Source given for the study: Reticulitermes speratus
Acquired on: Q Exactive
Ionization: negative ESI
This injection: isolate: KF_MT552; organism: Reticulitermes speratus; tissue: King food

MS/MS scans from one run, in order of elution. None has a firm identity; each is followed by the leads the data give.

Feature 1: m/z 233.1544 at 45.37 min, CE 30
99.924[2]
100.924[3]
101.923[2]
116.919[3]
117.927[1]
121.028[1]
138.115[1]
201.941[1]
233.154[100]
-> Reads as inorganic or metal-containing ion. (p = 0.80)

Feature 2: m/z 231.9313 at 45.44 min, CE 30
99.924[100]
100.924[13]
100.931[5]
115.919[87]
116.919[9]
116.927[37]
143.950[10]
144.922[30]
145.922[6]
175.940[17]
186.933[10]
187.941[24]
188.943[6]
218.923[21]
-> Reads as inorganic or metal-containing ion. (p = 0.80)

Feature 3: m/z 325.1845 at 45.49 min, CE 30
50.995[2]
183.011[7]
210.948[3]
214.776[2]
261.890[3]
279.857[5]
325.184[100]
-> Ion C18H29O3S-, likely [M-H]- of C18H30O3S; structure open.

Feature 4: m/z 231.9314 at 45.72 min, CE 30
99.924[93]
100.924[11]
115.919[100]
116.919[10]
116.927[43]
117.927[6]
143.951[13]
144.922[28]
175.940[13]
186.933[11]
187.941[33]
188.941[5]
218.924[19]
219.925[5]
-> Reads as inorganic or metal-containing ion. (p = 0.80)

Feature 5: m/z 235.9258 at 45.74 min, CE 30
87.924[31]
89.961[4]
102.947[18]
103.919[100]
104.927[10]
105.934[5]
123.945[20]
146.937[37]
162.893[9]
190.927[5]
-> Reads as inorganic or metal-containing ion. (p = 0.80)

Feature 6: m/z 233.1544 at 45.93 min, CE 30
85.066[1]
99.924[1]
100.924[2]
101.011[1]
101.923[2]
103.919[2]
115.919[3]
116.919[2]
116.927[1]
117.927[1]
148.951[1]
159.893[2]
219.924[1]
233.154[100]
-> Reads as inorganic or metal-containing ion. (p = 0.80)

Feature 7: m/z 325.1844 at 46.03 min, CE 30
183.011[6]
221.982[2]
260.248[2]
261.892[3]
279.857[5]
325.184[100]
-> Ion formula probably C18H29O3S-.

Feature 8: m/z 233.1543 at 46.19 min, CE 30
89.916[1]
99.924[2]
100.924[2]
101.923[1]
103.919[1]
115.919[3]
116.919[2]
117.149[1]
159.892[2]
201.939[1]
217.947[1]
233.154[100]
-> Reads as inorganic or metal-containing ion. (p = 0.80)

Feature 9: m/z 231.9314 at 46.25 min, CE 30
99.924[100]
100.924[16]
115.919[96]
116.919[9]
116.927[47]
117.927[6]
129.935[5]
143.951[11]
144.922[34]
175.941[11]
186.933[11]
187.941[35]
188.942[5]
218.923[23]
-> Reads as inorganic or metal-containing ion. (p = 0.80)

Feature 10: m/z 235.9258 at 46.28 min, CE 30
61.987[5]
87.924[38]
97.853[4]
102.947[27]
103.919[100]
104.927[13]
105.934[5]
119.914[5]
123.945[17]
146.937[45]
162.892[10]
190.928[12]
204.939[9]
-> Reads as inorganic or metal-containing ion. (p = 0.80)

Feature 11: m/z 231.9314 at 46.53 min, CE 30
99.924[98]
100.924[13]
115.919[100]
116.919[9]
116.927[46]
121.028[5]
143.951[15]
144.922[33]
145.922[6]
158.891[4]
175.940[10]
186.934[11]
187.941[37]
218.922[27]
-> Reads as inorganic or metal-containing ion. (p = 0.80)

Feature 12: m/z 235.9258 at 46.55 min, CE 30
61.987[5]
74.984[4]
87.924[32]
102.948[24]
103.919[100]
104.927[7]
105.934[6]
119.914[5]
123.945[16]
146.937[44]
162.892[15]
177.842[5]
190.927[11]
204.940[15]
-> Reads as inorganic or metal-containing ion. (p = 0.80)

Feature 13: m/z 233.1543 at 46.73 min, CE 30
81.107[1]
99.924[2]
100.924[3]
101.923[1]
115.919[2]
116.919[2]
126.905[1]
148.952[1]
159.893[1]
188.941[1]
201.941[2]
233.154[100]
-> Reads as inorganic or metal-containing ion. (p = 0.80)

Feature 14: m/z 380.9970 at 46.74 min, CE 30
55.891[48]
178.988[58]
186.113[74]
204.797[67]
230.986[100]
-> Reads as inorganic or metal-containing ion. (p = 0.65)

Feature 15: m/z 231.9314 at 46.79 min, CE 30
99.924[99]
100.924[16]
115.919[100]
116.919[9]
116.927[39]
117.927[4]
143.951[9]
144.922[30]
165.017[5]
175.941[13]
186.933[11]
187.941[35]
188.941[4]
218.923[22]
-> Reads as inorganic or metal-containing ion. (p = 0.80)

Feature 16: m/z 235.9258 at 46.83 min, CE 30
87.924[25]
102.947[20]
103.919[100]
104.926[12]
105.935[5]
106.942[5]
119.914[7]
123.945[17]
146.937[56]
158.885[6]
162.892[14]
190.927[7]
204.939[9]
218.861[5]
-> Reads as inorganic or metal-containing ion. (p = 0.80)

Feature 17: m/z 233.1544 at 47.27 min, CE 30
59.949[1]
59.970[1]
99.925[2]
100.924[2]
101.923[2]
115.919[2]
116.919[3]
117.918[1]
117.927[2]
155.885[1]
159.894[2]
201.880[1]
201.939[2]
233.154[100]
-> Reads as inorganic or metal-containing ion. (p = 0.80)

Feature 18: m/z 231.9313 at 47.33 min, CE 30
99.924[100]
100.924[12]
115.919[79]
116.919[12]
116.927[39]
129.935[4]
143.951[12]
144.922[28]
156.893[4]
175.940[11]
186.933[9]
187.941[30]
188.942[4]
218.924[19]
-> Reads as inorganic or metal-containing ion. (p = 0.80)

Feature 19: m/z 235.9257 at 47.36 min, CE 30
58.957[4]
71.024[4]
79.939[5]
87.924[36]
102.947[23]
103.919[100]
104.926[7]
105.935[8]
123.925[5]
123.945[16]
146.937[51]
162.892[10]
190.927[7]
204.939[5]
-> Reads as inorganic or metal-containing ion. (p = 0.80)

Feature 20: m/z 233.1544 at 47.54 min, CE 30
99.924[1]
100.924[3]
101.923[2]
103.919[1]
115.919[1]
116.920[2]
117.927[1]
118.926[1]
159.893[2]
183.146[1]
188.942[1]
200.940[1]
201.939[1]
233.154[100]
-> Reads as inorganic or metal-containing ion. (p = 0.80)

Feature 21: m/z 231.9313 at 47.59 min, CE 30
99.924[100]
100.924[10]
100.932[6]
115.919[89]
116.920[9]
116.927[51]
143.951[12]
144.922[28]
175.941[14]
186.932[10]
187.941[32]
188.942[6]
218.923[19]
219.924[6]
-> Reads as inorganic or metal-containing ion. (p = 0.80)

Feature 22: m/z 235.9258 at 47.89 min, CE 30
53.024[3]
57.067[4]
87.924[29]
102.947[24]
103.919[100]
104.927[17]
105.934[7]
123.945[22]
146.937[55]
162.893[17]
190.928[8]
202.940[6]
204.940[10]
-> Reads as inorganic or metal-containing ion. (p = 0.80)

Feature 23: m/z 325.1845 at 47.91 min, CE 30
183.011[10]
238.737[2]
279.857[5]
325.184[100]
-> Ion formula probably C18H29O3S-.

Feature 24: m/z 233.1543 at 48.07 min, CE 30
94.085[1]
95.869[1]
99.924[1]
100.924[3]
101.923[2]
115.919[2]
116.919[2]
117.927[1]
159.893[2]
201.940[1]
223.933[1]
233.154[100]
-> Reads as inorganic or metal-containing ion. (p = 0.80)

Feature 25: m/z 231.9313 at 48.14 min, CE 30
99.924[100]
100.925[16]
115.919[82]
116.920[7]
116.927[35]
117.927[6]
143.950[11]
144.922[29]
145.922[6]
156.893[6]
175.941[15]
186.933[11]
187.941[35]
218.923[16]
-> Reads as inorganic or metal-containing ion. (p = 0.80)

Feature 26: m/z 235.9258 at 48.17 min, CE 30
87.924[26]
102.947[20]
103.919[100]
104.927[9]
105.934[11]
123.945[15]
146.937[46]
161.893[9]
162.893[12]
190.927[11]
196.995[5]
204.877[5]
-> Reads as inorganic or metal-containing ion. (p = 0.80)

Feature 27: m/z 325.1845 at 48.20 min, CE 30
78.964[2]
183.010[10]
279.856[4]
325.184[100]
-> Ion formula probably C18H29O3S-.

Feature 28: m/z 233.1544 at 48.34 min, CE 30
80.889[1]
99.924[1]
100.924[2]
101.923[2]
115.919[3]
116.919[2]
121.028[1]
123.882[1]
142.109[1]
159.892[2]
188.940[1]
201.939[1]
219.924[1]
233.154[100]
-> Reads as inorganic or metal-containing ion. (p = 0.80)

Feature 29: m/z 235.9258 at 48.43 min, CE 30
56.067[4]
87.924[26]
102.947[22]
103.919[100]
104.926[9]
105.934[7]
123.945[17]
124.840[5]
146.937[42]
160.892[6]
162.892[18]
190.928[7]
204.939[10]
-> Reads as inorganic or metal-containing ion. (p = 0.80)
